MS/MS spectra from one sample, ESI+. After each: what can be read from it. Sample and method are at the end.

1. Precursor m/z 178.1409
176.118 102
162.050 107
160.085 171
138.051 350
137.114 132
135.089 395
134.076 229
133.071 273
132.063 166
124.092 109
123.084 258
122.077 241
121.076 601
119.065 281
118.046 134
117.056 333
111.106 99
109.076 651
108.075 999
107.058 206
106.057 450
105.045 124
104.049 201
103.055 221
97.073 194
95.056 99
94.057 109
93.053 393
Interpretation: Not annotated. tR 279 s.

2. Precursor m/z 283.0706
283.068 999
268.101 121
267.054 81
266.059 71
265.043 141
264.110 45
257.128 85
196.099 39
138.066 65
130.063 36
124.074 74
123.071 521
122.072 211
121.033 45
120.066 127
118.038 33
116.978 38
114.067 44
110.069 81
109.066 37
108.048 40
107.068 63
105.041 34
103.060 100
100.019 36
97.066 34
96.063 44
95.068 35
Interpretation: Fragments with one fitting formula: 120.066 C4H10NO3+, 109.066 C7H9O+, 97.066 C6H9O+. tR 280 s.

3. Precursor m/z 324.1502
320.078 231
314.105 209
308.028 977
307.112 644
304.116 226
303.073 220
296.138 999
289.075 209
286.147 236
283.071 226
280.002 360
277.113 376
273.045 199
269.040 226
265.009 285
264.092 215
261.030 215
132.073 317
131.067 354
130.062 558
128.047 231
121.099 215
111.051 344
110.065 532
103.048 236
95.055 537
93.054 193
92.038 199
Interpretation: Fragments with one fitting formula: 93.054 C3H9O3+. tR 281 s.

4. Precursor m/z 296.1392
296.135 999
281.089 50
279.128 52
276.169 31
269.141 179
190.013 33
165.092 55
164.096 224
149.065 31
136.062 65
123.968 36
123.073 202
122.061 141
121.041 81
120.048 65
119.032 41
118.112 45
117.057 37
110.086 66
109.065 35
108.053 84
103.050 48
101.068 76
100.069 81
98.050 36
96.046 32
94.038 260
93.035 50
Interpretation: Best ion formula, uncertain: C12H18N5O4+. This scan alone may not settle the call. tR 282 s.

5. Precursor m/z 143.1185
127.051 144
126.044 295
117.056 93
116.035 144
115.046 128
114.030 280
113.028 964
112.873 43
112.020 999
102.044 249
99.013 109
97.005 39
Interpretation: Best ion formula, uncertain: C7H15N2O+. Much of the strong signal is not assigned to this ion. tR 288 s.

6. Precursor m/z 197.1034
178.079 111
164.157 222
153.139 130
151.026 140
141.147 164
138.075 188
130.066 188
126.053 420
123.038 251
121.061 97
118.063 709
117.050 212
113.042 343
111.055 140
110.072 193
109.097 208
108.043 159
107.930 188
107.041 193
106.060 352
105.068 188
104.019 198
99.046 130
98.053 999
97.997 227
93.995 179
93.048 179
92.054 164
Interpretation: Fragments with one fitting formula: 111.055 C5H7N2O+. tR 295 s.

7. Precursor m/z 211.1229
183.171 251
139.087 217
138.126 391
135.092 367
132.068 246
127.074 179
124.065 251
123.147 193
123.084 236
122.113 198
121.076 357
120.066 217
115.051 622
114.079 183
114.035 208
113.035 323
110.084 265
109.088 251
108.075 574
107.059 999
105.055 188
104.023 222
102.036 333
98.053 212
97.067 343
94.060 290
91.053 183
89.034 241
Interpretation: Unknown. tR 295 s.

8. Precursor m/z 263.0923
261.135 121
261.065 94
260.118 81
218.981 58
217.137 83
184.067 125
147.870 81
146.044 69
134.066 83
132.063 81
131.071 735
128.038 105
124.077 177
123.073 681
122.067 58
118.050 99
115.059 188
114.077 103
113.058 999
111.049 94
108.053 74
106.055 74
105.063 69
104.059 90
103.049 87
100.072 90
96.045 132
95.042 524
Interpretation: Best ion formula, uncertain: C14H15O5+. tR 297 s.

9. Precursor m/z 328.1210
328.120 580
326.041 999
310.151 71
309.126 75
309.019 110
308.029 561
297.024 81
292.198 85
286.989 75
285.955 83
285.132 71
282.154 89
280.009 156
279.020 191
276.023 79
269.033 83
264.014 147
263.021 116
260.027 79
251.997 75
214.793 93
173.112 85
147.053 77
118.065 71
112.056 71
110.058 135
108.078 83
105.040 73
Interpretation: Fragments with one fitting formula: 118.065 C8H8N+. tR 298 s.

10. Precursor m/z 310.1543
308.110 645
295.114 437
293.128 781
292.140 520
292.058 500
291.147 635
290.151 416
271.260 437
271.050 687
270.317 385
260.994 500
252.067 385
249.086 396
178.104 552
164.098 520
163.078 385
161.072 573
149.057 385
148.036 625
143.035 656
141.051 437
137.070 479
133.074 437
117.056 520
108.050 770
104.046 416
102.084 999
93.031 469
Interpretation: Precursor loses NH3 to 293.128. tR 309 s.

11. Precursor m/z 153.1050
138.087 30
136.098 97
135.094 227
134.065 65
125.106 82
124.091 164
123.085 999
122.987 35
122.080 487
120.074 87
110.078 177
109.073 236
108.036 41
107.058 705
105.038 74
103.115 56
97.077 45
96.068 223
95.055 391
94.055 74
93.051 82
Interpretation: Precursor loses H2O to 135.094. tR 311 s.

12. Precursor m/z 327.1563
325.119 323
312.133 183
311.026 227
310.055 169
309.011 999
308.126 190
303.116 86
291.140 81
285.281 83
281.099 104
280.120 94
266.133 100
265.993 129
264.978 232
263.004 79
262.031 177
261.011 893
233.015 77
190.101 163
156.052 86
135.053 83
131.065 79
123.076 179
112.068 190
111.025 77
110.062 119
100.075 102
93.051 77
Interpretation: Unknown. tR 312 s.

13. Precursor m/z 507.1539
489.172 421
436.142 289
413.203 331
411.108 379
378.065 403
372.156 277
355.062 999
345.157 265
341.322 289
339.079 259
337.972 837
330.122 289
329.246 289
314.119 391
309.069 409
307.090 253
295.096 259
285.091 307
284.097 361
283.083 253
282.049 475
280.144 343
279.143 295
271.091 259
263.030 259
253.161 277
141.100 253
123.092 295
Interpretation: Fragments with one fitting formula: 123.092 C7H11N2+. Formula candidates: C19H29N6NaO5PS+ (90% of fragment height). tR 313 s.

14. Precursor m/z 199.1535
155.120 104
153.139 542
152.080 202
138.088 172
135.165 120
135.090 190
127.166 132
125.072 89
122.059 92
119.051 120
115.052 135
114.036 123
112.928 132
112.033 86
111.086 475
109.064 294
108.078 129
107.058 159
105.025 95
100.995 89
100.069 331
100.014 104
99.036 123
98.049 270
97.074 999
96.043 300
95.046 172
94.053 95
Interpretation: No confident match or formula. tR 316 s.

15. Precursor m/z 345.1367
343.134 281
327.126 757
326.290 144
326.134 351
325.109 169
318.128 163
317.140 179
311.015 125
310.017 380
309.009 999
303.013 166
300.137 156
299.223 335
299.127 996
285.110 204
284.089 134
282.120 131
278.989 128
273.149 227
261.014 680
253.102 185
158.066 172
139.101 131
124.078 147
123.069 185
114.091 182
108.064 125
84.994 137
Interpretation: Precursor loses H2O to 327.126, CO to 317.140. tR 316 s.

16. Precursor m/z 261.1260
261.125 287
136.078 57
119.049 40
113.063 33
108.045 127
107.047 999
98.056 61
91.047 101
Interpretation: Ion formula C14H17N2O3+; adduct and structure open. May be an in-source fragment. Much of the strong signal is not assigned to this ion. tR 317 s.

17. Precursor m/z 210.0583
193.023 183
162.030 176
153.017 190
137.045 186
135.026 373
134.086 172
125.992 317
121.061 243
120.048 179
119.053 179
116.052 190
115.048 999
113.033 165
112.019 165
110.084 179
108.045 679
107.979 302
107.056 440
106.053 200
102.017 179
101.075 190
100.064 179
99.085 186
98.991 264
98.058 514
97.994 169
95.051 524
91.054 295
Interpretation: Precursor loses C2H5NO2 to 135.026. tR 319 s.

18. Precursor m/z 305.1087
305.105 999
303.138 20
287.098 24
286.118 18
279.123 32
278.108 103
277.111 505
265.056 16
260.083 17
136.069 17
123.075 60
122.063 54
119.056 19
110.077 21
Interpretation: Precursor loses CO to 277.111. Formula candidates: C14H17N4O2S+ (44% of fragment height). tR 324 s.

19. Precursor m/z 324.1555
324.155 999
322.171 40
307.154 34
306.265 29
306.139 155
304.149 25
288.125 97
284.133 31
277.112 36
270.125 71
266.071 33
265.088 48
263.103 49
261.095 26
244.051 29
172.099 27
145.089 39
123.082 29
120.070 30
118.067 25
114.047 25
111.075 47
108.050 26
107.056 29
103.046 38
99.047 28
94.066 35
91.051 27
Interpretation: Precursor loses HF to 304.149. Fragments with one fitting formula: 94.066 C6H8N+. tR 325 s.

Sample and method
Sample origin: Bacillus velezensis
Acquired on: micrOTOF-Q II
Study design: Marine bacterial isolates were grown in A1 liquid medium and extracted with ethyl acetate for molecular networking. The runs cover different isolates plus a medium control.
Preparation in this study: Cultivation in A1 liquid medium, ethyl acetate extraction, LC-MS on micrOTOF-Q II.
Sample metadata: extract: ethyl acetate; material: culture extract; medium: A1 liquid medium
Project: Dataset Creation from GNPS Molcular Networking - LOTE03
Tags: Marine, Bacteria
